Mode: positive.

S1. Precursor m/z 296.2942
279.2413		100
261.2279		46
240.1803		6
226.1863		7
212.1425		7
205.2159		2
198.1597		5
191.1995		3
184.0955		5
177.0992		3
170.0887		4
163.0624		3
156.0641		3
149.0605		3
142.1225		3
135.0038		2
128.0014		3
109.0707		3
The ion is C19H38NO+. A better scan would help confirm this. Much of the strong signal is not assigned to this ion. RT 1600 s.

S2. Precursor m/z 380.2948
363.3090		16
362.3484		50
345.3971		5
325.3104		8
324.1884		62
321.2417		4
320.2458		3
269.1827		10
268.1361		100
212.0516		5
The ion is C26H38NO+. A better scan would help confirm this. RT 1621 s.

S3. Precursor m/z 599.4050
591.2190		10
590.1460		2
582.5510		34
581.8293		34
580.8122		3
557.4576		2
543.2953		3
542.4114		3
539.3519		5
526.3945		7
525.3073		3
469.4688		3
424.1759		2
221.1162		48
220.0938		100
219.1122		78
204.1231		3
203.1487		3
Candidate ion formulas, none certain: C35H55N2O6+ (50% of fragment height). RT 1564 s.

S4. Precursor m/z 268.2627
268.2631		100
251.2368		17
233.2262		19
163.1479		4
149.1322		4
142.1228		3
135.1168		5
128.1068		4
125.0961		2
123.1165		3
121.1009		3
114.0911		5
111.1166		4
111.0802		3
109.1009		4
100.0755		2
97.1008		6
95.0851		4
Tentatively the lipid FA 17:1 amide (C17H33NO, [M+H]+). RT 1565 s.
Peak assignments: 95.0851 C7H11+; 97.1008 C7H13+; 100.0755 C5H10NO+; 109.1009 C8H13+; 111.0802 C7H11O+; 111.1166 C8H15+; 114.0911 C6H12NO+; 121.1009 C9H13+; 123.1165 C9H15+; 125.0961 C8H13O+; 128.1068 C7H14NO+; 135.1168 C10H15+; 142.1228 C8H16NO+; 233.2262 C17H29+ (loss of H2O + NH3); 251.2368 C17H31O+ (loss of NH3); 268.2631 C17H34NO+ (precursor)

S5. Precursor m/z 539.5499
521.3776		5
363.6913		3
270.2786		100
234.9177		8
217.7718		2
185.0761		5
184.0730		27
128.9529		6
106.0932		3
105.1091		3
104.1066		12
Tentative composition C34H71N2O2+. RT 1590 s.
Peak assignments: 104.1066 C5H14NO+; 270.2786 C17H36NO+

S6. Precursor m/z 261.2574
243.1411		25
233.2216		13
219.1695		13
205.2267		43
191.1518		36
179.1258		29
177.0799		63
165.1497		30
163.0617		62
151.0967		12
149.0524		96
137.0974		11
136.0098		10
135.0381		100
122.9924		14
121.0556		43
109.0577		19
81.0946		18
The ion is C19H33+. A better scan would help confirm this. Much of the strong signal is not assigned to this ion. RT 1629 s.

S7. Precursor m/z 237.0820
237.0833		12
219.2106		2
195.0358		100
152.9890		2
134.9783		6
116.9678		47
Likely calcium adduct ion: CaC8H21O3S+. RT 1552 s.

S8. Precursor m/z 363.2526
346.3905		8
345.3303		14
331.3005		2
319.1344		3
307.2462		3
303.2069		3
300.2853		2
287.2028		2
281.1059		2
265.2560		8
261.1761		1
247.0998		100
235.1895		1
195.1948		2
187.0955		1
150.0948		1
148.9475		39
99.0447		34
Tentative composition C22H35O4+. A better scan would help confirm this. Much of the strong signal is not assigned to this ion. RT 1634 s.

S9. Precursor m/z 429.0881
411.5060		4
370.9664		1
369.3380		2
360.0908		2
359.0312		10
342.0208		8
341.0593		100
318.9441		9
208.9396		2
Reads as siloxane background ion. A better scan would help confirm this. RT 1635 s.

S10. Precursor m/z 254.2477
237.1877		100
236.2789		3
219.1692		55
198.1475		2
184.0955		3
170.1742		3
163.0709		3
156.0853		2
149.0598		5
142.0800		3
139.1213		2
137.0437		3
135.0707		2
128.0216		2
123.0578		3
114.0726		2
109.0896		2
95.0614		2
The ion is C16H32NO+. A better scan would help confirm this. Much of the strong signal is not assigned to this ion. RT 1610 s.

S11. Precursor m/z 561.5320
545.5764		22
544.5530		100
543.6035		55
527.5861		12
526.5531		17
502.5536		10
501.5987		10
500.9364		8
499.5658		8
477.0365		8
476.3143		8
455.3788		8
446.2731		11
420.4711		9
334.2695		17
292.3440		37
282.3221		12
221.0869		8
Tentative composition C34H70N2NaO2+. Another ion of the same compound would help confirm this. Much of the strong signal is not assigned to this ion. RT 1598 s.

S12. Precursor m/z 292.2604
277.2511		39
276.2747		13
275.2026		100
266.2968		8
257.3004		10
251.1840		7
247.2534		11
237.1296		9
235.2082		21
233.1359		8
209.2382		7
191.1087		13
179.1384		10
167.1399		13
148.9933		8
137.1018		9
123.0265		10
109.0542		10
Tentative composition C17H35NNaO+. Another ion of the same compound would help confirm this. Much of the strong signal is not assigned to this ion. RT 1596 s.

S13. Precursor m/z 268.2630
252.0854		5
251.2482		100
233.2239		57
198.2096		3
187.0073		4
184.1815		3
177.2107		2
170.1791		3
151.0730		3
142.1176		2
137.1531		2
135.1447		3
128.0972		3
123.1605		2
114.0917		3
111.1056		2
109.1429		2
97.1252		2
The ion is C17H34NO+. A better scan would help confirm this. Much of the strong signal is not assigned to this ion. RT 1648 s.

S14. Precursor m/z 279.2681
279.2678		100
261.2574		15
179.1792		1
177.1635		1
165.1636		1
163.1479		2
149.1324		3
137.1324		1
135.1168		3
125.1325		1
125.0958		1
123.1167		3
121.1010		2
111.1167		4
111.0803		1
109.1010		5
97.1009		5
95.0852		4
Tentatively the lipid FA 19:1 (C19H36O2, [M+H-H2O]+). RT 1619 s.
Peak assignments: 95.0852 C7H11+; 97.1009 C7H13+; 109.1010 C8H13+; 111.0803 C7H11O+; 111.1167 C8H15+; 121.1010 C9H13+; 123.1167 C9H15+; 125.0958 C8H13O+; 125.1325 C9H17+; 135.1168 C10H15+; 137.1324 C10H17+; 149.1324 C11H17+; 163.1479 C12H19+; 165.1636 C12H21+; 177.1635 C13H21+; 179.1792 C13H23+; 261.2574 C19H33+ (loss of H2O); 279.2678 C19H35O+ (precursor)

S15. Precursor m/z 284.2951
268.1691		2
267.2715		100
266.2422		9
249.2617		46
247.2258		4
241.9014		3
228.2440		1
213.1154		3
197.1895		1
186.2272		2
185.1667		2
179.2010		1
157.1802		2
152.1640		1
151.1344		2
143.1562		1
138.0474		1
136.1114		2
Tentative composition C18H38NO+. A better scan would help confirm this. RT 1650 s.

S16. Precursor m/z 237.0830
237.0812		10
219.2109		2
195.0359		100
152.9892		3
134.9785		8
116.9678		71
Likely calcium adduct ion: CaC8H21O3S+. RT 1616 s.

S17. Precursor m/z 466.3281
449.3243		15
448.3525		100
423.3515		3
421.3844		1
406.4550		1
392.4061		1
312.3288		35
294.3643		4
The ion is C23H49NO6P+. A better scan would help confirm this. Much of the strong signal is not assigned to this ion. RT 1645 s.

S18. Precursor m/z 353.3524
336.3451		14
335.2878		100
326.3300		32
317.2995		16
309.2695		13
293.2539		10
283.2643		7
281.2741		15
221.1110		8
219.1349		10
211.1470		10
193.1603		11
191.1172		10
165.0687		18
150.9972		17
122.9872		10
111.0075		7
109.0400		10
Tentative composition C22H45N2O+. A better scan would help confirm this. RT 1568 s.

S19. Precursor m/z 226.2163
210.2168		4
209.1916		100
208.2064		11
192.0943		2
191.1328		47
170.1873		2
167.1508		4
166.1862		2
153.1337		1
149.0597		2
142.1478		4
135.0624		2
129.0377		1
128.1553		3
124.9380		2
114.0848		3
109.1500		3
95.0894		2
The ion is C14H28NO+. A better scan would help confirm this. RT 1654 s.

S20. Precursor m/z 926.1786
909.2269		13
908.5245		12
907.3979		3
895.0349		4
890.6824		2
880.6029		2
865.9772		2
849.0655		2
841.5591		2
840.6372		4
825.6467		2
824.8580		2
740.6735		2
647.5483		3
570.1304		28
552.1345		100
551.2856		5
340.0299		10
Tentative composition C28H47N7O20P3S+. RT 1554 s.

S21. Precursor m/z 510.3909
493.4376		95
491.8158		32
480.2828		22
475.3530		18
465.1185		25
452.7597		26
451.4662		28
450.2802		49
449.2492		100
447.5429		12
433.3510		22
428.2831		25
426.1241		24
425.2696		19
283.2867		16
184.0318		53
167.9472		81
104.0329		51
Tentative composition C26H57NO6P+. RT 1570 s.

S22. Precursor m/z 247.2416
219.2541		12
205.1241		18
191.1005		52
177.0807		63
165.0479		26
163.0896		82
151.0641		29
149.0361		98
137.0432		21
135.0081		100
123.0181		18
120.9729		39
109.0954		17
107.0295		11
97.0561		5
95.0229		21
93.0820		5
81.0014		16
The ion is C18H31+. A better scan would help confirm this. Much of the strong signal is not assigned to this ion. RT 1576 s.

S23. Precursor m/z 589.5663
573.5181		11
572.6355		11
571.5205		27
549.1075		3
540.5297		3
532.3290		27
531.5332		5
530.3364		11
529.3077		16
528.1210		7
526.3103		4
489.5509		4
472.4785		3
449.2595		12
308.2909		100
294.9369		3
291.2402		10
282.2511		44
Tentative composition C38H73N2O2+. Much of the strong signal is not assigned to this ion. RT 1612 s.

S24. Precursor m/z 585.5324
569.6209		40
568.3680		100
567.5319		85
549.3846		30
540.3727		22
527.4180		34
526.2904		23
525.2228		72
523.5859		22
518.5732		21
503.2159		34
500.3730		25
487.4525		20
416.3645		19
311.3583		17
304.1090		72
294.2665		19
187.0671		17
Tentative composition C36H70N2NaO2+. Another ion of the same compound would help confirm this. RT 1584 s.

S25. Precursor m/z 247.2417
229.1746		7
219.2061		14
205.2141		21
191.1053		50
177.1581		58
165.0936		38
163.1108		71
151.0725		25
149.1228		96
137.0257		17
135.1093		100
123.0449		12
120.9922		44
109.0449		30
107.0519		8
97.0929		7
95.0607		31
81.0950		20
The ion is C18H31+. A better scan would help confirm this. Much of the strong signal is not assigned to this ion. RT 1644 s.

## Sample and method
Source: Homo sapiens
Instrument: LTQ Orbitrap Velos
Run details: method: lipidomics, positive mode; time: 3 hours; treatment: MERS-CoV delta4b mutant infection; material: Calu-3 2B4 cells
Data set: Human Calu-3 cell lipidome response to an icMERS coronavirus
